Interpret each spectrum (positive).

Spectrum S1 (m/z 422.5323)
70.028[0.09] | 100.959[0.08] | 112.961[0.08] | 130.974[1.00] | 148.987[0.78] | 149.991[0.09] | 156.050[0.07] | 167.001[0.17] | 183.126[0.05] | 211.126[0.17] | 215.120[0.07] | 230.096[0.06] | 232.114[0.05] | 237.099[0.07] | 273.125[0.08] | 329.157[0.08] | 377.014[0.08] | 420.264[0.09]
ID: Likely inorganic or metal-containing ion. Estimated probability 0.80. RT = 5.0 min

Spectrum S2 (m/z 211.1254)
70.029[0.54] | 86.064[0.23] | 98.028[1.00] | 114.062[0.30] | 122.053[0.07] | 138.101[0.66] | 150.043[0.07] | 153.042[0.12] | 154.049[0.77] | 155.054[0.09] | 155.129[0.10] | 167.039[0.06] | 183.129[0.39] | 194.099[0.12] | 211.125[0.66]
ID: Neutral losses: NH3 to 194.099. RT = 5.3 min

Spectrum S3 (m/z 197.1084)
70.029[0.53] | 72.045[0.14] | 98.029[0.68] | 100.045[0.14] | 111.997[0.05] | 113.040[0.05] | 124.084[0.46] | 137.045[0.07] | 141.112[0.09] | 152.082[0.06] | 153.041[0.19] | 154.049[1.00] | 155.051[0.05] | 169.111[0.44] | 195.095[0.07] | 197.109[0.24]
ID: Unassigned. RT = 5.4 min

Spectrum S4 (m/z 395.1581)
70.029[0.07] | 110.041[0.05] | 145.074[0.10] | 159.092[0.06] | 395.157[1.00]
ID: Ion formula probably C20H24N2NaO5+. A better scan would help confirm this. Estimated probability 0.90. RT = 5.7 min.
Peak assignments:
- 70.029 = C3H4NO+
- 145.074 = C7H10N2Na+
- 159.092 = C10H11N2+
- 395.157 = precursor

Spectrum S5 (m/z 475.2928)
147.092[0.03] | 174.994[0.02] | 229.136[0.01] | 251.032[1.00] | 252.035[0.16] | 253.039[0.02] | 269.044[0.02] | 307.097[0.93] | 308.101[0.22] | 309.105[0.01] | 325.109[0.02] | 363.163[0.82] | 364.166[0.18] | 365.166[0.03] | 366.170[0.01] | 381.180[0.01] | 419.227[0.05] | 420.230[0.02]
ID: Ion formula probably C26H35N8O+. This ion alone may not settle the call. Much of the strong signal is not assigned to this ion. RT = 5.7 min

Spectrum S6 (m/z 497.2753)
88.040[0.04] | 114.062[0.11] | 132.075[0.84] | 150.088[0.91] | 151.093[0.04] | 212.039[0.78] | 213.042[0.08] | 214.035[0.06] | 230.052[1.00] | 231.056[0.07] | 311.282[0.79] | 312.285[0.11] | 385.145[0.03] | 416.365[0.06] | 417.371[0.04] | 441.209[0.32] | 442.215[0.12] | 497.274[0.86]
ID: Ion formula probably C26H34N8NaO+. A better scan would help confirm this. RT = 5.7 min

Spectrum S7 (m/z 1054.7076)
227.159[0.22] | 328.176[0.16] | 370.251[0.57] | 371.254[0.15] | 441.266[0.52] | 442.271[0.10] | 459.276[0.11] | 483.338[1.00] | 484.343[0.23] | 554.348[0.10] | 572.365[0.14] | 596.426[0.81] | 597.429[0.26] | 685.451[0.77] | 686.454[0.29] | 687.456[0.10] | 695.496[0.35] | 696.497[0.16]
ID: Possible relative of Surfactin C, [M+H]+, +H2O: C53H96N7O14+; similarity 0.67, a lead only. RT = 5.8 min

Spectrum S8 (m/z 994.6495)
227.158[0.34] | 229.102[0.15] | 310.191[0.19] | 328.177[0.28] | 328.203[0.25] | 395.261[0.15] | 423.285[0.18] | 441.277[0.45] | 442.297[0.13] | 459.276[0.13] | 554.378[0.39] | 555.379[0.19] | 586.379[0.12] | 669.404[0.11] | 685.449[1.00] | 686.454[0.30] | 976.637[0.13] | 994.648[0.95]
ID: Neutral losses: H2O to 976.637. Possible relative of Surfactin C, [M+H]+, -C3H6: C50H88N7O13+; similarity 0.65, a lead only. RT = 5.9 min

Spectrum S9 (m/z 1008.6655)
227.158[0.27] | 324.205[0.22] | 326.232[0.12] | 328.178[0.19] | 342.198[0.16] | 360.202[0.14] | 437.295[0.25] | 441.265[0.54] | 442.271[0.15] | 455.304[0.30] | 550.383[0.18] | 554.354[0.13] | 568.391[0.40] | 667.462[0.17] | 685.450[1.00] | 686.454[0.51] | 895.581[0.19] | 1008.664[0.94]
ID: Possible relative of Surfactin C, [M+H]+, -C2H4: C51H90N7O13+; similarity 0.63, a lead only. RT = 6.0 min

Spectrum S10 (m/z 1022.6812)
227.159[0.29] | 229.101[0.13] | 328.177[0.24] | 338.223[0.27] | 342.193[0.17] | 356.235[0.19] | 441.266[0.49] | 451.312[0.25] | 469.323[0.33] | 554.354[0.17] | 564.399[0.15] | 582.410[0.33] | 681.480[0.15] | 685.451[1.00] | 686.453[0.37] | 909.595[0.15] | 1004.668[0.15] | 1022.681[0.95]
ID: Neutral losses: H2O to 1004.668. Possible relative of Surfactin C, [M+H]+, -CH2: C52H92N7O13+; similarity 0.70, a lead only. RT = 6.1 min

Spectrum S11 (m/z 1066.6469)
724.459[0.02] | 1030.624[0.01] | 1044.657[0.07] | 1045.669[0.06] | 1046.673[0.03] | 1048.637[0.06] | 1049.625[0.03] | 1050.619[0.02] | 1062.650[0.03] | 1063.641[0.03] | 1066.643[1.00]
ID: Neutral losses: H2O to 1048.637, 2 H2O to 1030.624. RT = 6.2 min

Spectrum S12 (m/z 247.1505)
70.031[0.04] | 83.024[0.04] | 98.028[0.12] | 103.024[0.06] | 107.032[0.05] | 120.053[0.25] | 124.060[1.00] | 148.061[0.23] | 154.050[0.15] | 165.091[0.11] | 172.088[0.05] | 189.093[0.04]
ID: Unassigned. RT = 6.2 min

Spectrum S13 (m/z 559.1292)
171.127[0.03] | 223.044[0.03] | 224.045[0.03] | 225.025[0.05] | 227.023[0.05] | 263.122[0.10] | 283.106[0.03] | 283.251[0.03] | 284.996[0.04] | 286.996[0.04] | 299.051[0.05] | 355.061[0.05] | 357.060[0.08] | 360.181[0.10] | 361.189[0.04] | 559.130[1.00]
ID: Ion formula probably C26H25ClN6NaO3S+. A better scan would help confirm this. Estimated probability 0.68. RT = 6.2 min.
Candidates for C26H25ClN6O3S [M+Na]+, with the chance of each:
- N#CCCN(C1CCCC1)S(=O)(=O)c1ccc(Nc2ncc3c(n2)-c2ccc(Cl)cc2NC(=O)C3)cc1: 0.08
- [C-]#[N+]CCN(C1CCCC1)S(=O)(=O)c1ccc(Nc2ncc3c(n2)-c2ccc(Cl)cc2NC(=O)C3)cc1: 0.03
- not listed: 0.89
Peak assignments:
- 225.025 = C10H10ClN2S+
- 361.189 = C21H23N5O+•
- 559.130 = precursor

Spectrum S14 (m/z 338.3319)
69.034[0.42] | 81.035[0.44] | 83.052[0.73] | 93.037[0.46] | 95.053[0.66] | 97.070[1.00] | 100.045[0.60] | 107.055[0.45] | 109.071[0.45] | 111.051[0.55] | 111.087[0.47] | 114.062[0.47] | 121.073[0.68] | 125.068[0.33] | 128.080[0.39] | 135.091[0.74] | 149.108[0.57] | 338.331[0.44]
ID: Low-mass fragments fit 69.034 C4H5O+. RT = 6.8 min

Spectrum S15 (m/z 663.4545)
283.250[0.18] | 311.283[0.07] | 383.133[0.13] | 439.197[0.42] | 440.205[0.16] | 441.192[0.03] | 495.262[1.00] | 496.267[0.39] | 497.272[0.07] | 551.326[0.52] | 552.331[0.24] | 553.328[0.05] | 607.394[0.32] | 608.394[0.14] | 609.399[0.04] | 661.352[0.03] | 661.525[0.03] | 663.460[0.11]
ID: Ion formula C42H64O4P+; adduct and structure open. A better scan would help confirm this. RT = 7.3 min

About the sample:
Sample origin: Roseomonas sp.
Mass spectrometer: impact HD
Setting: human skin isolate
Extract: SPE HLB, 100% MeOH elution
Material: culture extract of skin isolate
Medium: TSB
Project: Human Skin Microbiome Isolates
